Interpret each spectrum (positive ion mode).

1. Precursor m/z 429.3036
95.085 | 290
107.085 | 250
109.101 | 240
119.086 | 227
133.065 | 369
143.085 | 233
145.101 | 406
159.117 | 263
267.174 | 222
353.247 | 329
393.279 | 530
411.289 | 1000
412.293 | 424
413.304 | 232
Composition C27H41O4+; not identified further. A better scan would help confirm this. Estimated probability 0.91. Retention 254 s.
Peak formulas, by exact mass: 95.085 = C7H11+ | 107.085 = C8H11+ | 109.101 = C8H13+ | 119.086 = C9H11+ | 133.065 = C9H9O+ | 143.085 = C11H11+ | 145.101 = C11H13+ | 159.117 = C12H15+ | 267.174 = C19H23O+ loss of C8H18O3 | 353.247 = C24H33O2+ loss of C3H8O2 | 393.279 = C27H37O2+ loss of 2 H2O | 411.289 = C27H39O3+ loss of H2O
Ranked candidates for C27H40O4 [M+H]+: CC(=O)OC1CC2C3(C)CCCC(C)(C)C3CCC2(C)C2CC=C(C=O)C(C=O)C12C: 6% | C=C1CCC(O)CC1=CC=C1CCCC2(C)C1CCC2C(C)CC1CC(C)(O)C(=O)O1: 5% | none of these: 89%

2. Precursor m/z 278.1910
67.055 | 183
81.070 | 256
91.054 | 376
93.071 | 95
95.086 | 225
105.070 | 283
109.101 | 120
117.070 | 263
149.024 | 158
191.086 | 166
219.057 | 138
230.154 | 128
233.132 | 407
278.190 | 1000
Best ion formula, uncertain: C20H24N+. Likely class: Dibenzocycloheptenes. Estimated probability 0.85. Retention 255 s.
Peak formulas, by exact mass: 67.055 = C5H7+ | 81.070 = C6H9+ loss of C14H15N | 91.054 = C7H7+ loss of C13H17N | 93.071 = C7H9+ loss of C13H15N | 95.086 = C7H11+ loss of C13H13N | 105.070 = C8H9+ loss of C12H15N | 109.101 = C8H13+ loss of C12H11N | 117.070 = C9H9+ loss of C11H15N | 191.086 = C15H11+ loss of C5H13N | 233.132 = C18H17+ loss of C2H7N | 278.190 = C20H24N+ (precursor)

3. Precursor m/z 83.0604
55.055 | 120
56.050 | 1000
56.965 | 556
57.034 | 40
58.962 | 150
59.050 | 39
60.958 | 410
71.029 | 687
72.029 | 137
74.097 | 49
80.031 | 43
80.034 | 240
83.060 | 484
Composition C4H7N2+; not identified further. A better scan would help confirm this. Some main peaks are unassigned, so the spectrum may be mixed. Retention 255 s.

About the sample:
Sample origin: Mus musculus
Instrument: Q Exactive
Genotype: Ldlr knockout
Time: age 11.5 weeks
Health: healthy
Material: feces
Medium: high-fat diet
Method: RPLC positive mode Q Exactive
Treatment: air (control)
Data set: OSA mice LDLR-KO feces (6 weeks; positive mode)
